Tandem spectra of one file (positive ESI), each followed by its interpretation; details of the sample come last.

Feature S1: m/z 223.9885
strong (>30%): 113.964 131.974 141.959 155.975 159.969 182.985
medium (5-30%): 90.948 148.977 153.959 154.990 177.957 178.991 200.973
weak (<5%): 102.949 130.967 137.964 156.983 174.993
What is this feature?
Likely inorganic or metal-containing ion. Observed at 13.1 min.

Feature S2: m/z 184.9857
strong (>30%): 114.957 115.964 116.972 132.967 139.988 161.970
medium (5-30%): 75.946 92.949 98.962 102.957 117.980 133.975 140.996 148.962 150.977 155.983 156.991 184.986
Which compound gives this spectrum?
Likely inorganic or metal-containing ion. Observed at 13.1 min.

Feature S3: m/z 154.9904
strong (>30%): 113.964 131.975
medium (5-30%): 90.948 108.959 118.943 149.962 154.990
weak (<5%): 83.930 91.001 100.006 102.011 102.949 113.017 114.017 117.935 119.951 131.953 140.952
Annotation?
Likely inorganic or metal-containing ion. Observed at 13.1 min.

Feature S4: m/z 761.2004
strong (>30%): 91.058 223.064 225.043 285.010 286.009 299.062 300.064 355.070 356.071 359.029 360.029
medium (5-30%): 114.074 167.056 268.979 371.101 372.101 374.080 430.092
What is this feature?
Likely siloxane background ion. Observed at 12.7 min.

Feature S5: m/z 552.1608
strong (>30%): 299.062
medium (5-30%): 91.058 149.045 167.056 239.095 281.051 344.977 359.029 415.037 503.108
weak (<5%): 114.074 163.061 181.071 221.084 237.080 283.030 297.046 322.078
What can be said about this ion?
Likely siloxane background ion. Observed at 13.0 min.

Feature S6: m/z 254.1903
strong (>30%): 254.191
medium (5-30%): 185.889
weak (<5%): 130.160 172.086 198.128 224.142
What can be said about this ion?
Tentative composition C18H24N+. Observed at 13.1 min.

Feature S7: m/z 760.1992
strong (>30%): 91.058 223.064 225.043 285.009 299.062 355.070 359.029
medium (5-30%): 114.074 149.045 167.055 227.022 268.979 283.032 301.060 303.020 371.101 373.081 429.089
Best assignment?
Likely siloxane background ion. Observed at 12.7 min.

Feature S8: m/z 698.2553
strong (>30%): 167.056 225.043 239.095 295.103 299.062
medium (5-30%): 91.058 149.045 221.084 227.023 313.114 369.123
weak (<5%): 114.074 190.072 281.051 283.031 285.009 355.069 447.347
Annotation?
Likely siloxane background ion. Observed at 13.1 min.

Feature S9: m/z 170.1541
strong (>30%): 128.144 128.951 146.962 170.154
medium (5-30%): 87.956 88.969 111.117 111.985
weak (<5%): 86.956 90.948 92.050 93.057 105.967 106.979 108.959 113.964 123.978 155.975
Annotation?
Tentative composition C10H20NO+. Observed at 13.1 min.

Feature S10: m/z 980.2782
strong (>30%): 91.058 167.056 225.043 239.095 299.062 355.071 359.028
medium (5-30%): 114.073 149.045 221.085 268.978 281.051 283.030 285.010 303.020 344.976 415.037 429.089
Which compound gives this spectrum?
Likely siloxane background ion. Observed at 12.9 min.

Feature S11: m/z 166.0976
strong (>30%): 124.087 [C6H10N3+ (C2H2O lost)] 166.097 [C8H12N3O+ precursor]
medium (5-30%): 125.071 [C6H9N2O+ (C2H3N lost)] 125.082 142.967
weak (<5%): 83.061 83.930 107.061 115.964 119.952 148.087 149.071 149.082
Best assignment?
Likely formula C8H11N3O ([M+H]+, ion C8H12N3O+). Observed at 13.1 min.
Ranked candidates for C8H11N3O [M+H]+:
  N-(2,5-dimethylpyrimidin-4-yl)acetamide, CC(=O)Nc1nc(C)ncc1C (in silico): 9%
  CC(=O)Nc1cnc(C)nc1C (in silico): 4%
  CC(=O)Nc1nc(C)cnc1C (in silico): 4%
  other: 83%

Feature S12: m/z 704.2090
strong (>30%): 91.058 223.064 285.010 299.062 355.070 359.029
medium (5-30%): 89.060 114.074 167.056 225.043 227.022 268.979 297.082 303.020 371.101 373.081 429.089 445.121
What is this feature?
Likely siloxane background ion. Observed at 12.8 min.

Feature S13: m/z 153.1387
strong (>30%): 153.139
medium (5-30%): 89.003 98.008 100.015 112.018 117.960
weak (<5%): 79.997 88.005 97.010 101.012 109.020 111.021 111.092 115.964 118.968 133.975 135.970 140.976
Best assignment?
Tentative composition C9H17N2+. Another ion of the same compound would help confirm this. Observed at 13.1 min.

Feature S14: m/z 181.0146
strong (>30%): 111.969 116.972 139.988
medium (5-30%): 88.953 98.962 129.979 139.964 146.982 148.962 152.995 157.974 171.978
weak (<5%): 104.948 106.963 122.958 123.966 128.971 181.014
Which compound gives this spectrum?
Likely inorganic or metal-containing ion. Observed at 13.1 min.

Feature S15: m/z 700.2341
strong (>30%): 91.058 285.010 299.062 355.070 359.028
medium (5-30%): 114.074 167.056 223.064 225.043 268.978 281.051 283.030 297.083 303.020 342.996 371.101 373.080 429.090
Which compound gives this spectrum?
Likely siloxane background ion. Observed at 12.7 min.

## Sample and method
Source given for the study: environmental samples
MS platform: Q Exactive
Sample metadata: setting: surface seawater, pier; method: acidic mobile phase; material: seawater dissolved organic matter
Title: 2D-DOM I
